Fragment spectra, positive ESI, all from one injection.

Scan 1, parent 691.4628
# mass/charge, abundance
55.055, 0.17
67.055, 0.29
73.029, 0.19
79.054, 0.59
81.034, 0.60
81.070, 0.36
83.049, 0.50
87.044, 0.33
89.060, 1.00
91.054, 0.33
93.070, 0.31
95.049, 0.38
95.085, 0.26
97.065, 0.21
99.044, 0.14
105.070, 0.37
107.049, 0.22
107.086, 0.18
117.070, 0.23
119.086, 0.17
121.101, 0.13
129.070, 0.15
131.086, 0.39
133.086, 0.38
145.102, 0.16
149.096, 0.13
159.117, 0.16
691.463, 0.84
Ion formula probably C34H68NaO12+. This ion alone may not settle the call. Estimated probability 0.63. It comes off at 5.9 min.
Assigned peaks: 55.055 = C4H7+; 67.055 = C5H7+; 73.029 = C3H5O2+; 79.054 = C6H7+; 81.034 = C5H5O+; 81.070 = C6H9+; 83.049 = C5H7O+; 87.044 = C4H7O2+; 89.060 = C4H9O2+; 91.054 = C7H7+; 93.070 = C7H9+; 95.049 = C6H7O+; 95.085 = C7H11+; 97.065 = C6H9O+; 99.044 = C5H7O2+; 105.070 = C8H9+; 107.049 = C7H7O+; 107.086 = C8H11+; 117.070 = C9H9+; 119.086 = C9H11+; 121.101 = C9H13+; 129.070 = C10H9+; 145.102 = C11H13+; 149.096 = C10H13O+; 159.117 = C12H15+; 691.463 = precursor

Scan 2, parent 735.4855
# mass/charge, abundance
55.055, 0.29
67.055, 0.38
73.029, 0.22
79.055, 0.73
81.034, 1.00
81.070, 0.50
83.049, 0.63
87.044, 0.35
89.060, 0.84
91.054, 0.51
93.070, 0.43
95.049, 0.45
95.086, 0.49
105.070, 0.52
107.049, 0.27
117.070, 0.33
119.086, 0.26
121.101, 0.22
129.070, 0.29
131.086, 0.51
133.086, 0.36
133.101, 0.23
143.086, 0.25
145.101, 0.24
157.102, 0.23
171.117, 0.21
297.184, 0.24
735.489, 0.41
Ion formula probably C33H71N2O15+. This ion alone may not settle the call. Estimated probability 0.69. It comes off at 5.9 min.
Assigned peaks: 55.055 = C4H7+; 67.055 = C5H7+; 73.029 = C3H5O2+; 79.055 = C6H7+; 81.034 = C5H5O+; 81.070 = C6H9+; 83.049 = C5H7O+; 87.044 = C4H7O2+; 89.060 = C4H9O2+; 91.054 = C7H7+; 93.070 = C7H9+; 95.049 = C6H7O+; 95.086 = C7H11+; 105.070 = C8H9+; 107.049 = C7H7O+; 117.070 = C9H9+; 119.086 = C9H11+; 121.101 = C9H13+; 129.070 = C10H9+; 143.086 = C11H11+; 145.101 = C11H13+; 157.102 = C12H13+; 171.117 = C13H15+; 297.184 = C20H25O2+; 735.489 = precursor

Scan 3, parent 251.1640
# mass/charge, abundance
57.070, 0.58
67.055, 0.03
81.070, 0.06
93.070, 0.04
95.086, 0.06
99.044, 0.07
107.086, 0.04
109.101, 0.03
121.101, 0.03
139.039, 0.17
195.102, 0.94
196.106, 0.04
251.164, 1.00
Tentatively 3,5-Di-Tert-Butyl-4-Hydroxybenzoic Acid, CC(C)(C)c1cc(C(=O)O)cc(C(C)(C)C)c1O (C15H22O3, [M+H]+). Likely class: Benzene and substituted derivatives. Estimated probability 0.70. It comes off at 5.6 min.
Structure candidates for C15H22O3 [M+H]+, most likely first: 3,5-Di-Tert-Butyl-4-Hydroxybenzoic Acid, CC(C)(C)c1cc(C(=O)O)cc(C(C)(C)C)c1O, p=0.70; other, p=0.30
Assigned peaks: 57.070 = C4H9+; 81.070 = C6H9+; 93.070 = C7H9+; 95.086 = C7H11+; 99.044 = C5H7O2+; 139.039 = C7H7O3+; 195.102 = C11H15O3+; 251.164 = precursor

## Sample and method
MS platform: Q Exactive
Study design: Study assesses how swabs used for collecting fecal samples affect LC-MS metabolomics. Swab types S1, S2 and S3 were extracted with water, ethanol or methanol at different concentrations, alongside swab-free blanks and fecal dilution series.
Method: C18 RP-UHPLC Q Exactive positive
Run type: blank
Data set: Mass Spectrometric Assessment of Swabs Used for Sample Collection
Tags: Swab, metabolomics, GNPS, feces
